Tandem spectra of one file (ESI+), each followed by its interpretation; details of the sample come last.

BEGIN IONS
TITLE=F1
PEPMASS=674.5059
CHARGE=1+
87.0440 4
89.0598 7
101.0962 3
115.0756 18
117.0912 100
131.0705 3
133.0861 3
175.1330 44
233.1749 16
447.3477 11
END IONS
[M+NH4]+ of C33H68O12, probably PPG (11), CC(O)COC(C)COC(C)COC(C)COC(C)COC(C)COC(C)COC(C)COC(C)COC(C)COC(C)CO. Class: Organooxygen compounds. Estimated probability 0.70. tR 9.6 min.
Structure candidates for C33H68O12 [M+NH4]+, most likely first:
  PPG (11), CC(O)COC(C)COC(C)COC(C)COC(C)COC(C)COC(C)COC(C)COC(C)COC(C)COC(C)CO, p=0.70
  not listed, p=0.30
Assigned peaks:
  89.0598 = C4H9O2+ (piece *COC(C)CO)
  115.0756 = C6H11O2+
  117.0912 = C6H13O2+
  175.1330 = C9H19O3+
  233.1749 = C12H25O4+

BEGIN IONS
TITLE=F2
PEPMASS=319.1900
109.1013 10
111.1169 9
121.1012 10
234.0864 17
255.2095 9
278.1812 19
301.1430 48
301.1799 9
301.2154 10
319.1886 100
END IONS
Neutral losses: H2O to 301.1799. By mass alone: 121.1012 C9H13+, 111.1169 C8H15+, 109.1013 C8H13+. tR 9.6 min.

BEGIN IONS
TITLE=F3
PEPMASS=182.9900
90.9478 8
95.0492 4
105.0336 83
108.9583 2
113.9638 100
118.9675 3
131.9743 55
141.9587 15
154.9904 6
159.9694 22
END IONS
Likely inorganic or metal-containing ion. Estimated probability 0.80. tR 9.6 min.

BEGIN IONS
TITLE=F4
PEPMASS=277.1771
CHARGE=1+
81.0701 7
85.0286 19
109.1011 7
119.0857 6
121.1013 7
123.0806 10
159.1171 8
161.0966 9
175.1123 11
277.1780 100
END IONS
Ion C15H26NaO3+, likely [M+Na]+ of C15H26O3; structure open. This scan alone may not settle the call. Estimated probability 0.76. tR 9.6 min.
Assigned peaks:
  81.0701 = C6H9+
  85.0286 = C4H5O2+
  109.1011 = C8H13+
  119.0857 = C9H11+
  121.1013 = C9H13+
  123.0806 = C8H11O+
  159.1171 = C12H15+
  175.1123 = C12H15O+
  277.1780 = precursor

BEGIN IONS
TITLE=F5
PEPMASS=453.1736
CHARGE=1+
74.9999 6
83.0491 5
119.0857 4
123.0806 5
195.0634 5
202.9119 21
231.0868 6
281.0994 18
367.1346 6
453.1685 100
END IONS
By mass alone: 123.0806 C8H11O+, 119.0857 C9H11+, 83.0491 C5H7O+. tR 9.7 min.

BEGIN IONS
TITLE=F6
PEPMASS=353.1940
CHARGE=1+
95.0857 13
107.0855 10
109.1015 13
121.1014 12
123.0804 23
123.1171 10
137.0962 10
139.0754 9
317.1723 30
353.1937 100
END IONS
Ion formula probably C17H30NaO6+. Another ion of the same compound would help confirm this. Estimated probability 0.76. tR 9.7 min.
Assigned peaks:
  95.0857 = C7H11+
  107.0855 = C8H11+
  109.1015 = C8H13+
  121.1014 = C9H13+
  123.0804 = C8H11O+
  123.1171 = C9H15+
  137.0962 = C9H13O+
  139.0754 = C8H11O2+
  353.1937 = precursor

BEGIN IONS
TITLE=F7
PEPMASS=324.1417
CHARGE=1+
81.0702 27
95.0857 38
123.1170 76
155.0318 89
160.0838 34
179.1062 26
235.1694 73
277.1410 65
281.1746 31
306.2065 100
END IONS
By mass alone: 123.1170 C9H15+, 95.0857 C7H11+, 81.0702 C6H9+. tR 9.8 min.

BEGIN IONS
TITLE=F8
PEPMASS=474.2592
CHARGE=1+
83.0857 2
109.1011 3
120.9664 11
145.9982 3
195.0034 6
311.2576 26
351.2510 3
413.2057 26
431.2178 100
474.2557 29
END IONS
A weak lead: LPE 16:1, C21H42NO7P, [M+Na]+. Estimated probability 0.51. tR 9.8 min.
Assigned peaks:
  195.0034 = C3H9NaO6P+
  311.2576 = C19H35O3+
  413.2057 = C19H35NaO6P+ loss of C2H7NO
  431.2178 = C19H37NaO7P+ loss of C2H5N
  474.2557 = precursor

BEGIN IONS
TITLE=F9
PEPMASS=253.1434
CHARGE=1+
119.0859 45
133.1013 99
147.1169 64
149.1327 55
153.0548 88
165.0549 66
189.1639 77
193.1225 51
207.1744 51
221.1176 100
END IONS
Ion C14H21O4+, likely [M+H]+ of C14H20O4; structure open. Estimated probability 0.85. tR 9.9 min.
Assigned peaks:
  119.0859 = C9H11+
  133.1013 = C10H13+
  147.1169 = C11H15+
  149.1327 = C11H17+
  153.0548 = C8H9O3+
  165.0549 = C9H9O3+ loss of C5H12O
  193.1225 = C12H17O2+ loss of C2H4O2
  221.1176 = C13H17O3+ loss of CH4O

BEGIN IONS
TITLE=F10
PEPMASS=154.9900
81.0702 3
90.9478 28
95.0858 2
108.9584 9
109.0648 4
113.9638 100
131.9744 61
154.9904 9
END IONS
Probably not a sample metabolite as such: iron adduct ion, FeC4H7N2O+. Estimated probability 0.92. tR 9.9 min.

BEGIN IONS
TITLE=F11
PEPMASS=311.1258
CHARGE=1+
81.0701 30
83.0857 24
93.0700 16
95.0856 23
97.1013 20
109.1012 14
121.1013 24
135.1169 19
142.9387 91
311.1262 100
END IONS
By mass alone: 135.1169 C10H15+, 121.1013 C9H13+, 109.1012 C8H13+, 97.1013 C7H13+, 95.0856 C7H11+, 93.0700 C7H9+, 83.0857 C6H11+, 81.0701 C6H9+. tR 9.9 min.

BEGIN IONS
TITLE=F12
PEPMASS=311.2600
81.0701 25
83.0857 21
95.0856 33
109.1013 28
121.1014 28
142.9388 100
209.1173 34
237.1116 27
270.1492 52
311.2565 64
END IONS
By mass alone: 121.1014 C9H13+, 109.1013 C8H13+, 95.0856 C7H11+, 83.0857 C6H11+, 81.0701 C6H9+. tR 9.9 min.

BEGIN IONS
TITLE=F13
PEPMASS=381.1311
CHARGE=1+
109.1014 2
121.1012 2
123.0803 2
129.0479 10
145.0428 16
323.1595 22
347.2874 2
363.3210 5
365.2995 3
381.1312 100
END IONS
The ion is C20H22NaO6+. Another ion of the same compound would help confirm this. tR 10.0 min.

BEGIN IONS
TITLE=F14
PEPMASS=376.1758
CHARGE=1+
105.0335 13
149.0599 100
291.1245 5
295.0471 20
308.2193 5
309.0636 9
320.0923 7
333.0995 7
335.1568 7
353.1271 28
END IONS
Tentatively Triethylene glycol dibenzoate, O=C(OCCOCCOCCOC(=O)c1ccccc1)c1ccccc1 (C20H22O6, [M+NH4]+). Class: Benzene and substituted derivatives. Estimated probability 0.51. tR 10.0 min.
Structure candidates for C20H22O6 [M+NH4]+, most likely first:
  Triethylene glycol dibenzoate, O=C(OCCOCCOCCOC(=O)c1ccccc1)c1ccccc1, p=0.51
  not listed, p=0.49
Assigned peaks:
  105.0335 = C7H5O+
  149.0599 = C9H9O2+

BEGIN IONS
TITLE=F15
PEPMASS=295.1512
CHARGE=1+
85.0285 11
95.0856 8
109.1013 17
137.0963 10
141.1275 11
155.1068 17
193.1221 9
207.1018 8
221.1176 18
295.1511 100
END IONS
Ion formula probably C14H24NaO5+. Another ion of the same compound would help confirm this. Estimated probability 0.70. tR 10.0 min.
Assigned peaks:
  85.0285 = C4H5O2+
  95.0856 = C7H11+
  109.1013 = C8H13+
  137.0963 = C9H13O+
  141.1275 = C9H17O+
  155.1068 = C9H15O2+
  193.1221 = C12H17O2+
  207.1018 = C12H15O3+ loss of C2H9NaO2
  221.1176 = C13H17O3+ loss of CH7NaO2
  295.1511 = precursor

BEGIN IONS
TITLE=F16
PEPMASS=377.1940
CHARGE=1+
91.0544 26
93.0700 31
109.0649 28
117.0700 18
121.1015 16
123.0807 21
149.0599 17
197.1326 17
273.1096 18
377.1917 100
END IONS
Ion formula probably C19H30NaO6+. Estimated probability 0.83. tR 10.0 min.
Assigned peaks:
  91.0544 = C7H7+
  93.0700 = C7H9+
  109.0649 = C7H9O+
  117.0700 = C9H9+
  121.1015 = C9H13+
  123.0807 = C8H11O+
  149.0599 = C9H9O2+
  197.1326 = C15H17+
  273.1096 = C14H18NaO4+
  377.1917 = precursor

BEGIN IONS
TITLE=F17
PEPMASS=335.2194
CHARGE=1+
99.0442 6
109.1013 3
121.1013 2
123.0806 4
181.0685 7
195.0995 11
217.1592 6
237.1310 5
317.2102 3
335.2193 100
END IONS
Neutral losses: H2O to 317.2102. By mass alone: 123.0806 C8H11O+, 121.1013 C9H13+, 109.1013 C8H13+, 99.0442 C5H7O2+. tR 10.0 min.

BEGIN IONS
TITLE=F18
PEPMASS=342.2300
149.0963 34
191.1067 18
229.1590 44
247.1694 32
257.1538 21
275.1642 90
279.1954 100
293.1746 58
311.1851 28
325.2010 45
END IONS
By mass alone: 149.0963 C10H13O+. tR 10.0 min.

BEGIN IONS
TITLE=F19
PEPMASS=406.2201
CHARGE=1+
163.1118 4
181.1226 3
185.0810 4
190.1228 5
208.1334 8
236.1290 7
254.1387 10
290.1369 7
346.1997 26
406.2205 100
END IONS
Ion C20H33NNaO6+, likely [M+Na]+ of C20H33NO6; structure open. Estimated probability 0.83. tR 10.1 min.
Assigned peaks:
  163.1118 = C11H15O+
  181.1226 = C11H17O2+
  185.0810 = C9H13O4+
  190.1228 = C12H16NO+
  208.1334 = C12H18NO2+
  236.1290 = C13H18NO3+
  254.1387 = C13H20NO4+
  290.1369 = C14H21NNaO4+
  346.1997 = C18H29NNaO4+ loss of C2H4O2
  406.2205 = precursor

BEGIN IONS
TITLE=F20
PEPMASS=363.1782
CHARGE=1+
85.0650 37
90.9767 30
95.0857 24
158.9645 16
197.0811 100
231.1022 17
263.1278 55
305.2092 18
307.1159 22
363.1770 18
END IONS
Ion formula probably C18H28NaO6+. Estimated probability 0.53. tR 10.1 min.
Assigned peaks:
  85.0650 = C5H9O+
  95.0857 = C7H11+
  197.0811 = C10H13O4+
  263.1278 = C15H19O4+
  307.1159 = C14H20NaO6+ loss of C4H8
  363.1770 = precursor

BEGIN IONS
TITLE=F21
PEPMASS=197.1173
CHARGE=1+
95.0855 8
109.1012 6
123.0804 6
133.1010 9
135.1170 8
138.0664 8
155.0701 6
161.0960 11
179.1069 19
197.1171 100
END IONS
Likely Loliolide, CC1(C)CC(O)CC2(C)OC(=O)C=C12 or a close isomer (C11H16O3, [M+H]+). Class: Benzofurans. Estimated probability 0.75. tR 10.1 min.
Structure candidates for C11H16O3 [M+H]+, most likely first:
  Loliolide, CC1(C)CC(O)CC2(C)OC(=O)C=C12, p=0.40
  not listed, p=0.60
Assigned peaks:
  95.0855 = C7H11+
  109.1012 = C8H13+ loss of C3H4O3
  123.0804 = C8H11O+ loss of C3H6O2
  133.1010 = C10H13+ loss of CH2O2 + H2O
  135.1170 = C10H15+ loss of CH2O3
  155.0701 = C8H11O3+ loss of C3H6
  161.0960 = C11H13O+ loss of 2 H2O
  179.1069 = C11H15O2+ loss of H2O
  197.1171 = precursor

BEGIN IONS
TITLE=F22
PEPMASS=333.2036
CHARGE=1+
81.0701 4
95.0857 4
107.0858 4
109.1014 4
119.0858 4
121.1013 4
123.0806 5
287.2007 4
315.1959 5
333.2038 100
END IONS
Ion formula probably C18H30NaO4+. This scan alone may not settle the call. Estimated probability 0.75. tR 10.1 min.
Assigned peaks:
  81.0701 = C6H9+
  95.0857 = C7H11+
  107.0858 = C8H11+
  109.1014 = C8H13+
  119.0858 = C9H11+
  121.1013 = C9H13+
  123.0806 = C8H11O+
  333.2038 = precursor

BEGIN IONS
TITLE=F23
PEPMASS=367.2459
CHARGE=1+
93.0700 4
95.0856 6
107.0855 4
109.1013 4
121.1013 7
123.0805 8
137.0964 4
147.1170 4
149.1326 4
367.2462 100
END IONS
Ion C21H35O5+, likely [M+H]+ of C21H34O5; structure open. Estimated probability 0.81. tR 10.1 min.
Assigned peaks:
  93.0700 = C7H9+
  95.0856 = C7H11+
  107.0855 = C8H11+
  109.1013 = C8H13+
  121.1013 = C9H13+
  123.0805 = C8H11O+
  137.0964 = C9H13O+
  147.1170 = C11H15+
  149.1326 = C11H17+
  367.2462 = precursor

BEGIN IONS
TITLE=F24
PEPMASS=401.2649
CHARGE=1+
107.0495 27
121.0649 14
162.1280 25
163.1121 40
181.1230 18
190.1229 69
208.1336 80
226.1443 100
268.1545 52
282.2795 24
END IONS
Ion formula probably C20H37N2O6+. Estimated probability 0.57. tR 10.1 min.
Assigned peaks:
  107.0495 = C7H7O+
  121.0649 = C8H9O+
  162.1280 = C11H16N+
  163.1121 = C11H15O+
  181.1230 = C11H17O2+
  190.1229 = C12H16NO+
  208.1336 = C12H18NO2+
  226.1443 = C12H20NO3+
  268.1545 = C14H22NO4+
  282.2795 = C18H36NO+

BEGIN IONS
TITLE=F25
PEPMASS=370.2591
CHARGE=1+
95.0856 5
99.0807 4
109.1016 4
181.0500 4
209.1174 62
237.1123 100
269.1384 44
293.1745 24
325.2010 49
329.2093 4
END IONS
Ion formula probably C20H36NO5+. Estimated probability 0.58. tR 10.1 min.
Assigned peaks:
  95.0856 = C7H11+
  109.1016 = C8H13+
  209.1174 = C12H17O3+
  269.1384 = C14H21O5+
  293.1745 = C17H25O4+ loss of C3H11NO
  325.2010 = C18H29O5+ loss of C2H7N

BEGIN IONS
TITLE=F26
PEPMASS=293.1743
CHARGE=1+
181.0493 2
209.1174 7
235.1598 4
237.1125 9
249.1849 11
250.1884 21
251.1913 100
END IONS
Ion C17H25O4+, likely [M+H]+ of C17H24O4; structure open. Much of the strong signal is not assigned to this ion. tR 10.1 min.

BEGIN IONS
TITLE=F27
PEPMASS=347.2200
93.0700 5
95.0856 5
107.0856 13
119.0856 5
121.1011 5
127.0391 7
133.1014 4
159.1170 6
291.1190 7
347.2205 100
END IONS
By mass alone: 159.1170 C12H15+, 133.1014 C10H13+, 127.0391 C6H7O3+, 121.1011 C9H13+, 119.0856 C9H11+, 107.0856 C8H11+, 95.0856 C7H11+, 93.0700 C7H9+. tR 10.2 min.

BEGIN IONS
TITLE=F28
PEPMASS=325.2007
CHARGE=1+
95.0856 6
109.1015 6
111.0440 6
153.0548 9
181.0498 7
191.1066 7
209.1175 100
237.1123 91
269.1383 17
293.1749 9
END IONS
Ion C18H29O5+, likely [M+H]+ of C18H28O5; structure open. Estimated probability 0.82. tR 10.2 min.
Assigned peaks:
  95.0856 = C7H11+
  109.1015 = C8H13+
  111.0440 = C6H7O2+
  153.0548 = C8H9O3+
  181.0498 = C9H9O4+
  191.1066 = C12H15O2+
  209.1175 = C12H17O3+
  237.1123 = C13H17O4+ loss of C5H12O
  269.1383 = C14H21O5+ loss of C4H8
  293.1749 = C17H25O4+ loss of CH4O

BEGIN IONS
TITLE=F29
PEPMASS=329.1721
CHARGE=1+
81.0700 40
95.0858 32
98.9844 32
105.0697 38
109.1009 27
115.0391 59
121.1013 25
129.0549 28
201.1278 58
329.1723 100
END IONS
Ion formula probably C18H26NaO4+. Estimated probability 0.64. tR 10.2 min.
Assigned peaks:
  81.0700 = C6H9+
  95.0858 = C7H11+
  105.0697 = C8H9+
  109.1009 = C8H13+
  115.0391 = C5H7O3+
  121.1013 = C9H13+
  129.0549 = C6H9O3+
  201.1278 = C14H17O+
  329.1723 = precursor

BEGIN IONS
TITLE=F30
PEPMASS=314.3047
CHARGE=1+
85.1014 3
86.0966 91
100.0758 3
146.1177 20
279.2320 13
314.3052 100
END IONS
Ion formula probably C19H40NO2+. Estimated probability 0.78. tR 10.2 min.
Structure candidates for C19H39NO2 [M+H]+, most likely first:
  dodecyl 3-(diethylamino)propanoate, CCCCCCCCCCCCOC(=O)CCN(CC)CC, p=0.25
  not listed, p=0.75
Assigned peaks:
  86.0966 = C5H12N+
  146.1177 = C7H16NO2+
  314.3052 = precursor

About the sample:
Sample origin: Pseudo-nitzschia delicatissima
MS platform: Q-Exactive
Sample: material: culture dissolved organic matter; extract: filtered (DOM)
Title: Pseudonitzschia Metabolomes
